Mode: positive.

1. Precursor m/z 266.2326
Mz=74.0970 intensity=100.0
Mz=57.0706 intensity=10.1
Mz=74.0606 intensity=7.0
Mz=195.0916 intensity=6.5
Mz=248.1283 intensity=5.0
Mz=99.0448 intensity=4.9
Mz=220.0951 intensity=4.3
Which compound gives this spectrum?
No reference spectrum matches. No formula scored well. Fragments with one fitting formula: 74.0970 C4H12N+. tR 2.7 min.

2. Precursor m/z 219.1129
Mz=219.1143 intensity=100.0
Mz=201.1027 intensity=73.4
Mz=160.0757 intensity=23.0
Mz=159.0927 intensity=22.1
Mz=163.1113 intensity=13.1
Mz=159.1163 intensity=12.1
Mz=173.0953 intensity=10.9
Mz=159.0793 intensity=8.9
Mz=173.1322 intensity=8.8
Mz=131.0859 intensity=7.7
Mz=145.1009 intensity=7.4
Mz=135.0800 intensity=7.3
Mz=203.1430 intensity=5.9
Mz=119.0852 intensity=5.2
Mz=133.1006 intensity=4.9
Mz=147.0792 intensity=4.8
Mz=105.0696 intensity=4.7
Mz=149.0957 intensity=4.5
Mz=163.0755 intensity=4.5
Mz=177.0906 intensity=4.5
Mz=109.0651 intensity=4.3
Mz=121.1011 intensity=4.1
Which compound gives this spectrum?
C12H15N2O2+; most likely C12H14N2O2 as [M+H]+. No structure assigned. tR 2.8 min.
Annotated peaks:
219.1143 = precursor
201.1027 = C12H13N2O+ (loss of H2O)
177.0906 = C11H13O2+ (loss of CH2N2)
163.1113 = C11H15O+ (loss of CN2O)
163.0755 = C10H11O2+ (loss of C2H4N2)
160.0757 = C10H10NO+ (loss of C2H5NO)
159.0927 = C10H11N2+ (loss of C2H4O2)
149.0957 = C10H13O+ (loss of C2H2N2O)
145.1009 = C11H13+ (loss of CH2N2O2)
135.0800 = C9H11O+ (loss of C3H4N2O)
133.1006 = C10H13+ (loss of C2H2N2O2)
131.0859 = C10H11+ (loss of C2H4N2O2)
121.1011 = C9H13+ (loss of C3H2N2O2)
119.0852 = C9H11+ (loss of C3H4N2O2)
109.0651 = C7H9O+ (loss of C5H6N2O)
105.0696 = C8H9+ (loss of C4H6N2O2)

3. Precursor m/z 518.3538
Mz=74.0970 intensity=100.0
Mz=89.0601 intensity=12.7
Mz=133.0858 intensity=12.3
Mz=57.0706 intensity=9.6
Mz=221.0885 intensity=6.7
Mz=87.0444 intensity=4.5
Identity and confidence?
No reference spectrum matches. No formula scored well. Fragments with one fitting formula: 133.0858 C6H13O3+, 89.0601 C4H9O2+, 74.0970 C4H12N+. tR 2.9 min.

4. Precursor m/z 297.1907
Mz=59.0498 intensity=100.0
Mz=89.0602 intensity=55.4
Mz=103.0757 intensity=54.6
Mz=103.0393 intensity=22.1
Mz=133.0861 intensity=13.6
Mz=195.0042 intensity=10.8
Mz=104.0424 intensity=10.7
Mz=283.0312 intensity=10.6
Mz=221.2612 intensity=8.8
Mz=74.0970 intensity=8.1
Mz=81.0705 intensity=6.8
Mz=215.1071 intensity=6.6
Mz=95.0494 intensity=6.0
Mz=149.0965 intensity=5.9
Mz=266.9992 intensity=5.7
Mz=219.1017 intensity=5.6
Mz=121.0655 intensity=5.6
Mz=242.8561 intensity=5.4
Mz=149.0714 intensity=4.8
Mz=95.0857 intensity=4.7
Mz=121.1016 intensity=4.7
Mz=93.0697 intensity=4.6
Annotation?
[M+H]+ of C13H28O7; best candidate, uncertain: hexaethylene glycol monomethyl ether, COCCOCCOCCOCCOCCOCCO. tR 2.9 min.
Candidates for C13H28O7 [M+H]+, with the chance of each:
69% hexaethylene glycol monomethyl ether, COCCOCCOCCOCCOCCOCCO
31% not listed
Annotated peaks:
149.0965 = C10H13O+ (loss of C3H16O6)
133.0861 = C6H13O3+ (loss of C7H16O4)
121.1016 = C9H13+ (loss of C4H16O7)
121.0655 = C8H9O+ (loss of C5H20O6)
103.0757 = C5H11O2+ (loss of C8H18O5)
103.0393 = C4H7O3+ (loss of C9H22O4)
95.0857 = C7H11+
95.0494 = C6H7O+
93.0697 = C7H9+
89.0602 = C4H9O2+
81.0705 = C6H9+
59.0498 = C3H7O+

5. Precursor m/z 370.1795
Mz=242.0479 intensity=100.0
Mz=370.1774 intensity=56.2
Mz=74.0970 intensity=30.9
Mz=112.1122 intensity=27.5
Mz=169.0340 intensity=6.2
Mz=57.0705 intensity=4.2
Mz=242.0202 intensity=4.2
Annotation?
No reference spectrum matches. Tentative formulas, best first: C17H28N3O4S+ 0.46. Fragments with one fitting formula: 112.1122 C7H14N+, 74.0970 C4H12N+. tR 2.9 min.

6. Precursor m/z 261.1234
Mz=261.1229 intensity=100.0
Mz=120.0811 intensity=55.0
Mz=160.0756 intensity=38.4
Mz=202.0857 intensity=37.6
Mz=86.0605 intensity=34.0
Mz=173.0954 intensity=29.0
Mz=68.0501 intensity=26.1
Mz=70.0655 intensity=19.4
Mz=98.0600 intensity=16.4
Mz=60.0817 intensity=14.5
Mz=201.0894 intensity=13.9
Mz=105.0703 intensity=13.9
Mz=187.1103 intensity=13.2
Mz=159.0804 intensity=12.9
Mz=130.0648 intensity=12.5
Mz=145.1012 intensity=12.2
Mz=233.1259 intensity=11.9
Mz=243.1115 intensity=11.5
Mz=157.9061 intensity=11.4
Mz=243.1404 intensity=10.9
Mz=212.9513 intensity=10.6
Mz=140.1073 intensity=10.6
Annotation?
C14H17N2O3+; most likely C14H16N2O3 as [M+H]+. No structure assigned. tR 2.9 min.
Annotated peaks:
261.1229 = precursor
202.0857 = C12H12NO2+ (loss of C2H5NO)
173.0954 = C12H13O+ (loss of C2H4N2O2)
160.0756 = C10H10NO+ (loss of C4H7NO2)
159.0804 = C11H11O+ (loss of C3H6N2O2)
145.1012 = C11H13+ (loss of C3H4N2O3)
140.1073 = C8H14NO+ (loss of C6H3NO2)
130.0648 = C9H8N+ (loss of C5H9NO3)
120.0811 = C8H10N+ (loss of C6H7NO3)
105.0703 = C8H9+ (loss of C6H8N2O3)
98.0600 = C5H8NO+ (loss of C9H9NO2)
86.0605 = C4H8NO+ (loss of C10H9NO2)
70.0655 = C4H8N+ (loss of C10H9NO3)
68.0501 = C4H6N+ (loss of C10H11NO3)
60.0817 = C3H10N+

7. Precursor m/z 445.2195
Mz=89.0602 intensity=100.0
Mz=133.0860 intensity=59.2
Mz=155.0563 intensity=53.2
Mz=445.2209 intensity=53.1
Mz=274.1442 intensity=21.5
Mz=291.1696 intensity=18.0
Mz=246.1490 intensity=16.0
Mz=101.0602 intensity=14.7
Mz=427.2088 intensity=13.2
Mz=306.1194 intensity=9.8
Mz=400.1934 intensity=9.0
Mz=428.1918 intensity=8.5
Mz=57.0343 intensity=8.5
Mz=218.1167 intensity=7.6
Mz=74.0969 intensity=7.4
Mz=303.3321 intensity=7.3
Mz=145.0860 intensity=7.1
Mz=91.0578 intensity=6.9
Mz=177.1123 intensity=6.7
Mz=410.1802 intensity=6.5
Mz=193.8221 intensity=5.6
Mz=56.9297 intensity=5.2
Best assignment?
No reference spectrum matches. No formula scored well. Neutral losses: H2O to 427.2088. Fragments with one fitting formula: 145.0860 C7H13O3+, 133.0860 C6H13O3+, 101.0602 C5H9O2+, 89.0602 C4H9O2+, 74.0969 C4H12N+. Possible markers: 133.0860 (polyethylene glycol unit), 89.0602 (polyethylene glycol unit). tR 2.9 min.

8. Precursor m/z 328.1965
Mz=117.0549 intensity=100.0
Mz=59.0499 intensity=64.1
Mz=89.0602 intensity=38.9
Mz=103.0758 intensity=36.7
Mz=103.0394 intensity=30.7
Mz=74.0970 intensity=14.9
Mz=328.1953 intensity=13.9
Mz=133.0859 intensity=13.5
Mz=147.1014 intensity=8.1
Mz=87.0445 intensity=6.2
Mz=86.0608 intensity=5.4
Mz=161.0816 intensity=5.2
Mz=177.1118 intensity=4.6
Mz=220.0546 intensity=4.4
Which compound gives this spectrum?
[M+NH4]+ of C13H26O8; best candidate, uncertain: COC(=O)COCCOCCOCCOCCOCCO. tR 3.0 min.
Candidates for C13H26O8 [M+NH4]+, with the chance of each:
68% COC(=O)COCCOCCOCCOCCOCCO
32% not listed
Annotated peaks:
328.1953 = precursor
177.1118 = C8H17O4+ (loss of C5H13NO4)
161.0816 = C7H13O4+ (loss of C6H17NO4)
147.1014 = C7H15O3+ (loss of C6H15NO5)
133.0859 = C6H13O3+ (loss of C7H17NO5)
117.0549 = C5H9O3+
103.0758 = C5H11O2+
103.0394 = C4H7O3+
89.0602 = C4H9O2+
87.0445 = C4H7O2+
59.0499 = C3H7O+

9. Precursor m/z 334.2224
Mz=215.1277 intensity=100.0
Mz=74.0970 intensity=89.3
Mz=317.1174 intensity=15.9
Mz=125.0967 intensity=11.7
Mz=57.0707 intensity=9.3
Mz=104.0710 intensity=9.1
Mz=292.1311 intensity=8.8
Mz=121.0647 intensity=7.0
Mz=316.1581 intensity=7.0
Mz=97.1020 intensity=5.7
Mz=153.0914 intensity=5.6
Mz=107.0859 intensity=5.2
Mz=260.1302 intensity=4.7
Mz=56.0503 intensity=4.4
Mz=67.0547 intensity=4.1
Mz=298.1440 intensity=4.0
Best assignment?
Best ion formula, uncertain: C16H32NO6+. tR 3.0 min.
Annotated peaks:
215.1277 = C11H19O4+ (loss of C5H13NO2)
153.0914 = C9H13O2+ (loss of C7H19NO4)
125.0967 = C8H13O+
121.0647 = C8H9O+
107.0859 = C8H11+
104.0710 = C4H10NO2+
97.1020 = C7H13+
74.0970 = C4H12N+
67.0547 = C5H7+
57.0707 = C4H9+
56.0503 = C3H6N+

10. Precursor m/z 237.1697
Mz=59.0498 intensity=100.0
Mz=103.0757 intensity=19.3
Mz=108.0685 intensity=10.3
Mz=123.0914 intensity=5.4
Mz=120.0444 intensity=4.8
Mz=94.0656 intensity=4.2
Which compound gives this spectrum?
C11H25O5+; most likely C11H24O5 as [M+H]+. No structure assigned. A better scan would help confirm this. tR 3.0 min.
Annotated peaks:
103.0757 = C5H11O2+ (loss of C6H14O3)
59.0498 = C3H7O+ (loss of C8H18O4)

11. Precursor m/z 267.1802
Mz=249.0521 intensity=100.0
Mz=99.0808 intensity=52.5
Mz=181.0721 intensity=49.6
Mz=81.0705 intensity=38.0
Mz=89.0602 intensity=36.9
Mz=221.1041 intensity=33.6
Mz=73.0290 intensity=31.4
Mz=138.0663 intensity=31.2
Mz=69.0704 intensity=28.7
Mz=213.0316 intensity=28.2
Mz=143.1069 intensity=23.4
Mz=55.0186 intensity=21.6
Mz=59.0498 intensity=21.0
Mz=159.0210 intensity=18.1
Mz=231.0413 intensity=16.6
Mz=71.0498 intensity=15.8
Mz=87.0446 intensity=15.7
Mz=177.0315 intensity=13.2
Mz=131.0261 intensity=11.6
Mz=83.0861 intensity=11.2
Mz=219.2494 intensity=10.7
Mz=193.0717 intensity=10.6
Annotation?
Best ion formula, uncertain: C12H27O6+. A better scan would help confirm this. tR 3.0 min.

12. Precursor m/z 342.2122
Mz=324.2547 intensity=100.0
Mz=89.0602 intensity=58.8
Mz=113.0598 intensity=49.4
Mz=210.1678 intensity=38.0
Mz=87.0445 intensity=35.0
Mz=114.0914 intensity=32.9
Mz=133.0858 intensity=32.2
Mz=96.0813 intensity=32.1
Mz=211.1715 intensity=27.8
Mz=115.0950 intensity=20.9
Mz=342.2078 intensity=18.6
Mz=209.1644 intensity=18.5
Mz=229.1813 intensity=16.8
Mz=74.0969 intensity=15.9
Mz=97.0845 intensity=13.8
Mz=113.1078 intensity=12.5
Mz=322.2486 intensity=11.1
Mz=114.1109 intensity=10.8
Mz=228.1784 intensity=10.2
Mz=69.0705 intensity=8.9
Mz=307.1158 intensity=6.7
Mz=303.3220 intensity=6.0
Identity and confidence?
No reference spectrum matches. No formula scored well. Fragments with one fitting formula: 133.0858 C6H13O3+, 114.0914 C6H12NO+, 113.1078 C6H13N2+, 113.0598 C6H9O2+, 96.0813 C6H10N+, 89.0602 C4H9O2+, 87.0445 C4H7O2+, 74.0969 C4H12N+. Possible markers: 133.0858 (polyethylene glycol unit), 89.0602 (polyethylene glycol unit). tR 3.0 min.

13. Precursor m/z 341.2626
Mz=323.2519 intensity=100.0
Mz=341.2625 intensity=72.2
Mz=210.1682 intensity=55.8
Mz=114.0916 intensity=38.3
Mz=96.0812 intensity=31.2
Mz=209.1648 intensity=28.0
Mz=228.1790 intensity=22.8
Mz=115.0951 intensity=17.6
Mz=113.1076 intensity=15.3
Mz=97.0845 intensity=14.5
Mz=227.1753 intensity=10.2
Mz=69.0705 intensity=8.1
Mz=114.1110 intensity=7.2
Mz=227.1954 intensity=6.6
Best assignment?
Best ion formula, uncertain: C18H34N3O3+. What was isolated is the M+1 isotope of that ion. tR 3.1 min.

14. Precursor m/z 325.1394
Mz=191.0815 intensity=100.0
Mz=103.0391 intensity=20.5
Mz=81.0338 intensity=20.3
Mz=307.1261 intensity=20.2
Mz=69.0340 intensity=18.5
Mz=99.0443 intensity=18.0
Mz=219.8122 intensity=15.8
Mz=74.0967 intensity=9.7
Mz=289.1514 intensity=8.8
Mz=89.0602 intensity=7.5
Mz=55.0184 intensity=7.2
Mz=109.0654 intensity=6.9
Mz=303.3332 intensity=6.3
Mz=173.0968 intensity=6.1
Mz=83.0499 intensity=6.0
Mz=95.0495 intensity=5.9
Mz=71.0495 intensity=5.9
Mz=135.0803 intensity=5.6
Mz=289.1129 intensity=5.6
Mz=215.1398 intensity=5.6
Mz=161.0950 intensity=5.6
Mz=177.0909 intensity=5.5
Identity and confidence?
[M+H]+ of C15H20N2O6, probably Quinoxalinedione + 2Methyl +, Cc1cc2[nH]c(=O)c(=O)n(CC(O)C(O)C(O)CO)c2cc1C. tR 3.1 min.
Candidates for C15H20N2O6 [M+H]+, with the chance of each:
76% Quinoxalinedione + 2Methyl +, Cc1cc2[nH]c(=O)c(=O)n(CC(O)C(O)C(O)CO)c2cc1C
3% Cc1cc2[nH]c(=O)c(=O)n(C(O)C(O)C(O)CCO)c2cc1C (in silico)
21% not listed
Annotated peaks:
191.0815 = C10H11N2O2+ (*n1c(=O)c(=O)[nH]c2cc(C)c(C)cc21)
177.0909 = C11H13O2+ (loss of C4H8N2O4)
173.0968 = C12H13O+ (loss of C3H8N2O5)
135.0803 = C9H11O+ (loss of C6H10N2O5)
109.0654 = C7H9O+
103.0391 = C4H7O3+
99.0443 = C5H7O2+
95.0495 = C6H7O+
89.0602 = C4H9O2+
83.0499 = C5H7O+
81.0338 = C5H5O+
74.0967 = C4H12N+
71.0495 = C4H7O+
69.0340 = C4H5O+
55.0184 = C3H3O+

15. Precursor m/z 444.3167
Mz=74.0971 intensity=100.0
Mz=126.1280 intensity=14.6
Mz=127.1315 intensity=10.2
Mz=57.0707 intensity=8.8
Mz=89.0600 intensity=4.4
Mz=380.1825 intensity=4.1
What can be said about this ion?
Best ion formula, uncertain: C20H46NO9+. This spectrum alone may not be enough to confirm it. tR 3.1 min.
Annotated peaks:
89.0600 = C4H9O2+
57.0707 = C4H9+

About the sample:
Source given for the study: environmental samples
Acquired on: Q Exactive HF
Preparation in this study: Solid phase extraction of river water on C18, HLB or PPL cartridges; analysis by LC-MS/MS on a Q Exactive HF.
Run details: material: river water dissolved organic matter; extract: PPL solid phase extraction
Dataset: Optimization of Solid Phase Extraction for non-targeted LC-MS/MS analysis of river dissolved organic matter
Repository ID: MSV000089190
